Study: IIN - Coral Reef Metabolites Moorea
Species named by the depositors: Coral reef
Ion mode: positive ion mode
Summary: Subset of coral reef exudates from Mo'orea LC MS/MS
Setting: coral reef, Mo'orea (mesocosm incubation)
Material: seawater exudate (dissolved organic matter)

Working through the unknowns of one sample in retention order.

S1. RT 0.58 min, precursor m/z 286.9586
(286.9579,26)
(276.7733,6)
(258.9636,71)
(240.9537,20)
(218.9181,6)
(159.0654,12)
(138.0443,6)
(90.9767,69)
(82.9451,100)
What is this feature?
Likely inorganic or metal-containing ion. (p = 0.80)

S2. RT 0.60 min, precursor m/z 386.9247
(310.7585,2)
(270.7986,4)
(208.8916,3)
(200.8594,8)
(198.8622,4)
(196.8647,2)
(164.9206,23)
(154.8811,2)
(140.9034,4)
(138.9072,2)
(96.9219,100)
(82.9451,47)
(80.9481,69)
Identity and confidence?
Likely inorganic or metal-containing ion. (p = 0.80)

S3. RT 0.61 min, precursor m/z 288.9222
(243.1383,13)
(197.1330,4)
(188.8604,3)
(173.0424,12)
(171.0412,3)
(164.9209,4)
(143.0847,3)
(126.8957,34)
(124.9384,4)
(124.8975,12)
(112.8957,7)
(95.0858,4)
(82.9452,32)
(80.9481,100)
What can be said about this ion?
Likely inorganic or metal-containing ion. (p = 0.80)

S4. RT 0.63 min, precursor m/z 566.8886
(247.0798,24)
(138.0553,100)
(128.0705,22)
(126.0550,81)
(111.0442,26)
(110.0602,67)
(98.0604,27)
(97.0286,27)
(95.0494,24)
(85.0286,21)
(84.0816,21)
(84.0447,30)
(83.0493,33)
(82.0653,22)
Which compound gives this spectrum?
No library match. Formula: undetermined. Low-mass fragments fit 138.0553 C7H8NO2+, 128.0705 C6H10NO2+, 126.0550 C6H8NO2+, 111.0442 C6H7O2+, 110.0602 C6H8NO+, 98.0604 C5H8NO+, 97.0286 C5H5O2+, 95.0494 C6H7O+, 85.0286 C4H5O2+, 84.0447 C4H6NO+, 83.0493 C5H7O+, 82.0653 C5H8N+.

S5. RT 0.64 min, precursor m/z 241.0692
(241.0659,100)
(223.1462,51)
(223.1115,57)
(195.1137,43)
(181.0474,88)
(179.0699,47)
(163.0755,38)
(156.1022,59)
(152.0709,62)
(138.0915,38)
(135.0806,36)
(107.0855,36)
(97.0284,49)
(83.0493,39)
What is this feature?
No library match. Formula: undetermined. Losses from the precursor: C2H4O2 to 181.0474. Low-mass fragments fit 135.0806 C9H11O+, 107.0855 C8H11+, 97.0284 C5H5O2+, 83.0493 C5H7O+.

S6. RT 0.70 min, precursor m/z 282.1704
(282.1703,100) [C15H24NO4+ precursor]
(264.1621,1)
(264.1431,1)
(264.1183,2)
(264.0508,1)
(246.1323,4)
(236.1286,4) [C13H18NO3+ (C2H6O lost)]
(224.0925,2) [C11H14NO4+ (C4H10 lost)]
(222.1497,2) [C13H20NO2+ (C2H4O2 lost)]
(220.1339,1) [C13H18NO2+ (C2H6O2 lost)]
(194.1180,2) [C11H16NO2+ (C4H8O2 lost)]
(178.0869,2) [C10H12NO2+]
(151.0758,1) [C9H11O2+]
(84.0810,1) [C5H10N+]
What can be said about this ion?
Ion formula probably C15H24NO4+. (p = 0.77)

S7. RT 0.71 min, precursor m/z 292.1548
(292.1552,100) [C16H22NO4+ precursor]
(275.1418,1)
(274.1809,1)
(274.1447,5) [C16H20NO3+ (H2O lost)]
(274.1095,3)
(246.1492,1) [C15H20NO2+ (CH2O2 lost)]
(246.1117,1) [C14H16NO3+ (C2H6O lost)]
(232.1331,1) [C14H18NO2+ (C2H4O2 lost)]
(230.1546,1) [C15H20NO+ (CH2O3 lost)]
(230.1183,1) [C14H16NO2+ (C2H6O2 lost)]
(162.0918,1) [C10H12NO+]
(138.0551,1) [C7H8NO2+]
(116.0708,1) [C5H10NO2+]
(96.0809,1) [C6H10N+]
Which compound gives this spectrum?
C16H22NO4+; most likely C16H21NO4 as [M+H]+. No structure assigned. (p = 0.89).
Possible structures for C16H21NO4 [M+H]+ (probability): O=C1CC2CC3C(=O)C4(O)N5CCCC13C4(C2)C(O)CC5 (0.18); O=C1C=C2C(O)(CCCN3CCC4=CCC(O)CC423)CO1 (0.12); other (0.70)

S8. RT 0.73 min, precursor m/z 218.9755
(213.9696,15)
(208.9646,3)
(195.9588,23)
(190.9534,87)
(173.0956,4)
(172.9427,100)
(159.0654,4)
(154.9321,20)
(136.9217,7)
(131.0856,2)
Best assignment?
Likely inorganic or metal-containing ion. (p = 0.80)

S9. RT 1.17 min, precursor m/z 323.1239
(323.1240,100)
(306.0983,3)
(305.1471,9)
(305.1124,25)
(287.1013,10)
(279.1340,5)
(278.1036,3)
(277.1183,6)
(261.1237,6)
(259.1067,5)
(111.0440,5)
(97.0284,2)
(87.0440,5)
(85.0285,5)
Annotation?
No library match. Formula: undetermined. Losses from the precursor: H2O to 305.1124, CO2 to 279.1340, CH2O2 to 277.1183, CH2O2 + H2O to 259.1067. Low-mass fragments fit 111.0440 C6H7O2+, 97.0284 C5H5O2+, 87.0440 C4H7O2+, 85.0285 C4H5O2+.

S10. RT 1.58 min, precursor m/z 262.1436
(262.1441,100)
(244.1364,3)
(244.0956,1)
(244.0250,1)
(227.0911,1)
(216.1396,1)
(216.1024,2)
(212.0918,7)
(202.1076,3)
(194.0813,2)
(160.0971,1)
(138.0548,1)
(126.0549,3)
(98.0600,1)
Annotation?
Ion formula probably C15H20NO3+. A better scan would help confirm this.

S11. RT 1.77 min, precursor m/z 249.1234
(249.1245,100) [C13H17N2O3+ precursor]
(232.1329,5)
(231.1500,5)
(231.1134,14) [C13H15N2O2+ (H2O lost)]
(213.1042,5)
(203.1189,3) [C12H15N2O+ (CH2O2 lost)]
(202.0862,5) [C12H12NO2+ (CH5NO lost)]
(187.1232,21) [C12H15N2+ (CH2O3 lost)]
(172.0987,7) [C11H12N2+•]
(158.0962,6) [C11H12N+ (C2H5NO3 lost)]
(147.0806,3) [C10H11O+]
(144.0809,4) [C10H10N+]
(139.0389,3) [C7H7O3+]
(127.0394,3) [C6H7O3+]
Identity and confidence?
C13H17N2O3+; most likely C13H16N2O3 as [M+H]+. No structure assigned. (p = 0.87)

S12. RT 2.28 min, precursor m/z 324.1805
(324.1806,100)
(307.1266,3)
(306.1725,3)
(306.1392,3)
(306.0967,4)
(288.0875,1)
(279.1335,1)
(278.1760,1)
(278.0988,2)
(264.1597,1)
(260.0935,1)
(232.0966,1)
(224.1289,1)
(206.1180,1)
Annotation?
Ion formula probably C17H26NO5+. A better scan would help confirm this.

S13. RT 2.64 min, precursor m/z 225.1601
(225.1596,100) [C12H21N2O2+ precursor]
(208.0973,6)
(207.1518,5)
(207.1152,5)
(191.0163,4)
(180.1023,5) [C10H14NO2+ (C2H7N lost)]
(179.0697,6)
(179.0458,4)
(166.0864,4) [C9H12NO2+ (C3H9N lost)]
(165.0900,4)
(119.0856,4) [C9H11+]
(109.0649,5) [C7H9O+]
(107.0859,4) [C8H11+]
(100.1121,5) [C6H14N+]
What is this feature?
Ion formula probably C12H21N2O2+. This spectrum alone may not be enough to confirm it. (p = 0.69)

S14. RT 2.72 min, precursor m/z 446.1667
(411.1361,94)
(411.0899,60)
(393.1213,100)
(393.0790,45)
(383.0973,31) [C17H19O10+ (C2H9NO lost)]
(375.1073,74) [C19H19O8+ (H9NO3 lost)]
(365.1261,87)
(365.0822,54)
(357.0976,35) [C19H17O7+ (H11NO4 lost)]
(347.1128,75) [C18H19O7+ (CH9NO4 lost)]
(347.0760,46) [C17H15O8+ (C2H13NO3 lost)]
(329.1021,49) [C18H17O6+]
(319.1187,44) [C17H19O6+]
(301.1071,59) [C17H17O5+]
What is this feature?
C19H28NO11+; most likely C19H24O11 as [M+NH4]+. No structure assigned. (p = 0.95)

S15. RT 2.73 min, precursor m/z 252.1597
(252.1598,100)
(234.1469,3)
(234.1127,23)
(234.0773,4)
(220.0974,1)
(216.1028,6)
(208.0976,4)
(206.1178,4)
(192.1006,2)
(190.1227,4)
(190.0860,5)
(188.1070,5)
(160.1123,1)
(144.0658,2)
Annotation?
Ion formula probably C14H22NO3+.

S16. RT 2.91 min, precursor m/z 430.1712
(395.1413,97)
(395.0967,88)
(385.1406,47)
(377.1258,100)
(377.0813,62)
(367.1439,40)
(367.0966,48)
(359.1126,55) [C19H19O7+ (H9NO3 lost)]
(349.1292,82) [C18H21O7+ (CH7NO3 lost)]
(349.0925,67) [C17H17O8+ (C2H11NO2 lost)]
(331.1182,96) [C18H19O6+ (CH9NO4 lost)]
(331.0807,52) [C17H15O7+ (C2H13NO3 lost)]
(303.1225,49) [C17H19O5+]
(285.1121,45) [C17H17O4+]
Annotation?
C19H28NO10+; most likely C19H24O10 as [M+NH4]+. No structure assigned. (p = 0.95)

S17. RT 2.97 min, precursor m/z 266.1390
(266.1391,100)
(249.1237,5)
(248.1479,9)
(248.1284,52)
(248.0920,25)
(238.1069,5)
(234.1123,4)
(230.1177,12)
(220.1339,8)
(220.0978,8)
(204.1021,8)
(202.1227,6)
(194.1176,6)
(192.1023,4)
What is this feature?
Probably not a sample metabolite as such: calcium adduct ion, CaC11H25NO2Na+. (p = 0.53)

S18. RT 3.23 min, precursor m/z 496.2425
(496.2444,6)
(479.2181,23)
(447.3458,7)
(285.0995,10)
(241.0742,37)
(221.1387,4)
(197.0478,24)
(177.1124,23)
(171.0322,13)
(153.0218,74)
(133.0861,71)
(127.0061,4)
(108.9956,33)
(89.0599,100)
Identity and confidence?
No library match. Formula: undetermined. Low-mass fragments fit 133.0861 C6H13O3+, 89.0599 C4H9O2+.

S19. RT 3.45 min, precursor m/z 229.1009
(229.1011,100) [C10H17N2O2S+ precursor]
(211.0966,9)
(193.0859,11)
(169.0862,9)
(165.0912,12) [C10H13O2+ (H4N2S lost)]
(151.0757,8) [C9H11O2+ (CH6N2S lost)]
(147.0224,35) [C4H7N2O2S+ (C6H10 lost)]
(123.0806,10) [C8H11O+]
(119.0857,7) [C9H11+]
(109.0650,22) [C7H9O+]
(101.0170,24) [C3H5N2S+]
(99.0442,12) [C5H7O2+]
(95.0493,10) [C6H7O+]
(79.0545,7) [C6H7+]
What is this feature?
Ion formula probably C10H17N2O2S+. (p = 0.56)

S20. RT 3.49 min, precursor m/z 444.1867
(444.1871,45) [C20H30NO10+ precursor]
(427.1128,42)
(409.1613,58)
(409.1035,88)
(391.1448,100)
(391.0931,70)
(381.1152,51)
(373.1284,59) [C20H21O7+ (H9NO3 lost)]
(363.1477,65)
(363.1051,73)
(345.1341,77) [C19H21O6+ (CH9NO4 lost)]
(345.0969,58) [C18H17O7+ (C2H13NO3 lost)]
(299.1277,50) [C18H19O4+]
(111.0440,43) [C6H7O2+]
Annotation?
C20H30NO10+; most likely C20H26O10 as [M+NH4]+. No structure assigned. (p = 0.88)

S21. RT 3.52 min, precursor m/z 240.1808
(223.1543,83) [C10H23O5+ (NH3 lost)]
(222.1104,3)
(222.0766,5)
(208.0608,30)
(180.0651,3)
(179.1281,6) [C8H19O4+ (C2H7NO lost)]
(177.1124,8) [C8H17O4+ (C2H9NO lost)]
(162.0545,2)
(161.1175,8) [C8H17O3+ (C2H9NO2 lost)]
(135.1017,4)
(134.0601,4)
(133.0861,45)
(117.0911,100) [C6H13O2+]
(89.0598,89) [C4H9O2+]
Best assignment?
Tentatively 3,6,9,12-Tetraoxatetradecan-1-ol, CCOCCOCCOCCOCCO (C10H22O5, [M+NH4]+). Likely class: Organooxygen compounds. (p = 0.69).
Possible structures for C10H22O5 [M+NH4]+ (probability): 3,6,9,12-Tetraoxatetradecan-1-ol, CCOCCOCCOCCOCCO (0.69); other (0.31)

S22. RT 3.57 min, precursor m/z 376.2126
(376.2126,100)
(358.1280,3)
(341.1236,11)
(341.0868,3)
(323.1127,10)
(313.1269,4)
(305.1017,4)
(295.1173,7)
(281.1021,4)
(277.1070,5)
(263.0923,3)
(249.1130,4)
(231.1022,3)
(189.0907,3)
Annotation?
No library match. Formula: undetermined.

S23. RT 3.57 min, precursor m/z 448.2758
(395.2205,3)
(395.1367,5)
(377.1237,3)
(367.1422,3)
(349.1292,4)
(219.1236,4)
(175.0973,5) [C8H15O4+]
(157.0864,4)
(133.0861,12) [C6H13O3+]
(131.0704,14) [C6H11O3+]
(113.0598,16) [C6H9O2+]
(95.0494,7) [C6H7O+]
(89.0599,21) [C4H9O2+]
(87.0443,100) [C4H7O2+]
What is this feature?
Ion formula probably C18H42NO11+. (p = 0.66)

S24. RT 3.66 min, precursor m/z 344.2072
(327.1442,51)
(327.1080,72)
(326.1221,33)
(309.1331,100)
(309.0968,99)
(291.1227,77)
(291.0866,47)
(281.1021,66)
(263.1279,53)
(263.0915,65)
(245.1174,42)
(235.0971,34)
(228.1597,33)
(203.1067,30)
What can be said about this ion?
Probably not a sample metabolite as such: calcium adduct ion, CaC12H33N4O3Na+. (p = 0.71)

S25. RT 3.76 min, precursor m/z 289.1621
(289.1621,100) [C12H26NaO6+ precursor]
(271.1425,2)
(271.1078,1)
(257.1287,3)
(193.0867,1)
(157.1018,1) [C12H13+]
(147.0806,1) [C10H11O+]
(119.0858,1) [C9H11+]
(109.0649,1) [C7H9O+]
(107.0857,1) [C8H11+]
(105.0701,1) [C8H9+]
(95.0495,1) [C6H7O+]
(93.0700,1) [C7H9+]
(81.0701,1) [C6H9+]
What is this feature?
Ion formula probably C12H26NaO6+. Another ion of the same compound would help confirm this. (p = 0.52)

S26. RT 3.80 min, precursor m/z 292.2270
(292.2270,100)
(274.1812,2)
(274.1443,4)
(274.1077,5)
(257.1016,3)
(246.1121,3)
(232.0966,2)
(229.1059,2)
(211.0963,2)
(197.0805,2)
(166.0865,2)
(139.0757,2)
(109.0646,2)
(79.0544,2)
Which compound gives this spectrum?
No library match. Formula: undetermined. Low-mass fragments fit 109.0646 C7H9O+, 79.0544 C6H7+.

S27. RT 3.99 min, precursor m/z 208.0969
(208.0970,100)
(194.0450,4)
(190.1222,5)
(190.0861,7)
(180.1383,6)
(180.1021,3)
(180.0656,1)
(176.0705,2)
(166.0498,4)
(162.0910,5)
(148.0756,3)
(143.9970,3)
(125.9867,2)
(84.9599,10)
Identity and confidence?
The ion is C11H14NO3+.

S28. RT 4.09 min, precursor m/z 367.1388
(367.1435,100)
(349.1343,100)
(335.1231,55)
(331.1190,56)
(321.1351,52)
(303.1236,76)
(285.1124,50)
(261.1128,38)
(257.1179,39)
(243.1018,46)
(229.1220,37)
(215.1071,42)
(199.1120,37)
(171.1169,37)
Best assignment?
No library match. Formula: undetermined. Losses from the precursor: CH2O2 + H2O to 303.1236. Low-mass fragments fit 171.1169 C13H15+.

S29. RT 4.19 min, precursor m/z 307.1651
(307.1655,100) [C16H23N2O4+ precursor]
(289.1539,32) [C16H21N2O3+ (H2O lost)]
(289.1151,9)
(275.1395,11) [C15H19N2O3+ (CH4O lost)]
(275.1025,8)
(261.1110,6)
(257.1292,9) [C15H17N2O2+ (CH6O2 lost)]
(243.0990,6)
(215.1057,7)
(201.1265,6)
(201.0904,7) [C13H13O2+]
(187.1115,6) [C13H15O+]
(173.0960,6) [C12H13O+]
(159.0807,6) [C11H11O+]
Identity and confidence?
The ion is C16H23N2O4+. A better scan would help confirm this. (p = 0.96)
